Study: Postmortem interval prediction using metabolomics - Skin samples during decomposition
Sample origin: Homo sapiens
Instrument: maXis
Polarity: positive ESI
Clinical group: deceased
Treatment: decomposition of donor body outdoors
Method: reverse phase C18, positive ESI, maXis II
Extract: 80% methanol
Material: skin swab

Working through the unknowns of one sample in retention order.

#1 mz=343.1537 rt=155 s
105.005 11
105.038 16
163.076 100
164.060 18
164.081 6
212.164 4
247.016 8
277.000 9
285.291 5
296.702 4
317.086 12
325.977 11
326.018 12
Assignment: [M+H]+ of C20H22O5; best candidate, uncertain: Di(propylene glycol) dibenzoate, CC(COCC(C)OC(=O)c1ccccc1)OC(=O)c1ccccc1. This scan alone may not settle the call. Estimated probability 0.59.
Candidates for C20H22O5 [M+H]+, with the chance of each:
- Di(propylene glycol) dibenzoate, CC(COCC(C)OC(=O)c1ccccc1)OC(=O)c1ccccc1, p=59%
- 2-(2-benzoyloxypropoxy)propyl benzoate, CC(COC(=O)c1ccccc1)OCC(C)OC(=O)c1ccccc1, p=8%
- 3-(3-benzoyloxypropoxy)propyl benzoate, O=C(OCCCOCCCOC(=O)c1ccccc1)c1ccccc1, p=4%
- none of these, p=29%
Peak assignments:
- 163.076: C10H11O2+

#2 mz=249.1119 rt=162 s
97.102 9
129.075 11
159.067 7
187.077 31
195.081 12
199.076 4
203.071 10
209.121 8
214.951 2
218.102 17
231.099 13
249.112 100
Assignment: Ion formula probably C14H17O4+. Estimated probability 0.73.
Candidates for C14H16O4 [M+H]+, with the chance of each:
- O=C1C=CC=C2CCC3(O)CC12CC31OCCO1, p=11%
- none of these, p=89%
Peak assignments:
- 249.112: precursor
- 231.099: C14H15O3+ loss of H2O
- 203.071: C12H11O3+ loss of C2H6O
- 199.076: C13H11O2+ loss of CH6O2
- 195.081: C14H11O+ loss of 3 H2O
- 187.077: C12H11O2+ loss of C2H6O2
- 159.067: C7H11O4+ loss of C7H6
- 97.102: C7H13+

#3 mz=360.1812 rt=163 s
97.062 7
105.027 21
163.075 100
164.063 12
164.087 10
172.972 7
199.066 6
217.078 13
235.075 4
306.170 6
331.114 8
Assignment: Tentatively Di(propylene glycol) dibenzoate, CC(COCC(C)OC(=O)c1ccccc1)OC(=O)c1ccccc1 or a related isomer (C20H22O5, [M+NH4]+). This scan alone may not settle the call. Estimated probability 0.60.
Candidates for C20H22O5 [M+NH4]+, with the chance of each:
- Di(propylene glycol) dibenzoate, CC(COCC(C)OC(=O)c1ccccc1)OC(=O)c1ccccc1, p=26%
- 2-(2-benzoyloxypropoxy)propyl benzoate, CC(COC(=O)c1ccccc1)OCC(C)OC(=O)c1ccccc1, p=9%
- 2-(1-benzoyloxypropan-2-yloxy)propyl benzoate, CC(COC(=O)c1ccccc1)OC(C)COC(=O)c1ccccc1, p=8%
- 3-(3-benzoyloxypropoxy)propyl benzoate, O=C(OCCCOCCCOC(=O)c1ccccc1)c1ccccc1, p=6%
- none of these, p=51%
Peak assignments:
- 306.170: C17H24NO4+ loss of C3H2O
- 163.075: C10H11O2+

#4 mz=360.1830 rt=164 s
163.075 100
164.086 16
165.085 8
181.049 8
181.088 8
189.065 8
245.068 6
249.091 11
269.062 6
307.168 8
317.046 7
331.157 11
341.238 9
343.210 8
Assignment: Tentatively Di(propylene glycol) dibenzoate, CC(COCC(C)OC(=O)c1ccccc1)OC(=O)c1ccccc1 or a related isomer (C20H22O5, [M+NH4]+). This scan alone may not settle the call. Estimated probability 0.58.
Candidates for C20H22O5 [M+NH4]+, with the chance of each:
- Di(propylene glycol) dibenzoate, CC(COCC(C)OC(=O)c1ccccc1)OC(=O)c1ccccc1, p=23%
- 2-(2-benzoyloxypropoxy)propyl benzoate, CC(COC(=O)c1ccccc1)OCC(C)OC(=O)c1ccccc1, p=8%
- 2-(1-benzoyloxypropan-2-yloxy)propyl benzoate, CC(COC(=O)c1ccccc1)OC(C)COC(=O)c1ccccc1, p=7%
- 3-(3-benzoyloxypropoxy)propyl benzoate, O=C(OCCCOCCCOC(=O)c1ccccc1)c1ccccc1, p=6%
- none of these, p=56%
Peak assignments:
- 331.157: C19H23O5+ loss of CH3N
- 249.091: C17H13O2+
- 181.049: C9H9O4+
- 163.075: C10H11O2+

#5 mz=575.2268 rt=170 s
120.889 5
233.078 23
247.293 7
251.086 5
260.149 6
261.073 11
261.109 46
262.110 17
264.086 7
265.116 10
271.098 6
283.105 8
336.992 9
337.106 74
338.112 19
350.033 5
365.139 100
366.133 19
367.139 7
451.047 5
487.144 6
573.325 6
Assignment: C31H36NaO9+; most likely C31H36O9 as [M+Na]+. No structure assigned. Estimated probability 0.76.
Peak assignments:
- 283.105: C10H19O9+
- 271.098: C16H15O4+
- 261.109: C13H18NaO4+
- 233.078: C11H14NaO4+

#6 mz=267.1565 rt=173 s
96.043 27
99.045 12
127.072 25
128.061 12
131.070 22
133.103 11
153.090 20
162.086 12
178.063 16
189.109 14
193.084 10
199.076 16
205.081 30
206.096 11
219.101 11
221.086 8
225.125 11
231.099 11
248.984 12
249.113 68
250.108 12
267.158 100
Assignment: Ion formula probably C15H23O4+. This scan alone may not settle the call.

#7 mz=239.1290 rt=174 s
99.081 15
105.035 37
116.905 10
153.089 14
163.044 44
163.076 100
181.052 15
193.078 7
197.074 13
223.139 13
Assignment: C13H19O4+; most likely C13H18O4 as [M+H]+. No structure assigned. Likely class: Benzene and substituted derivatives. This scan alone may not settle the call. Estimated probability 0.92.
Candidates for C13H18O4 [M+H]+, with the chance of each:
- 1-(2-hydroxypropoxy)propan-2-yl benzoate, CC(O)COCC(C)OC(=O)c1ccccc1, p=17%
- 1-(1-hydroxypropan-2-yloxy)propan-2-yl benzoate, CC(CO)OCC(C)OC(=O)c1ccccc1, p=8%
- 2-(2-hydroxypropoxy)propyl benzoate, CC(O)COC(C)COC(=O)c1ccccc1, p=8%
- 3-(3-hydroxypropoxy)propyl benzoate, O=C(OCCCOCCCO)c1ccccc1, p=5%
- 2-(1-hydroxypropan-2-yloxy)propyl benzoate, CC(CO)OC(C)COC(=O)c1ccccc1, p=4%
- none of these, p=58%
Peak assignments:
- 163.076: C10H11O2+ loss of C3H8O2
- 105.035: C7H5O+
- 99.081: C6H11O+

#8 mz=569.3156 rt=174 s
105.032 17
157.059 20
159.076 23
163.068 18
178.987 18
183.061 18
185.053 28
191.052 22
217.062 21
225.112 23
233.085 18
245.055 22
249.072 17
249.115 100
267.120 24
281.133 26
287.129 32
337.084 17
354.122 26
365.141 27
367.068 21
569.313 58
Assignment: Ion formula probably C24H50NaO13+. Another ion of the same compound would help confirm this.
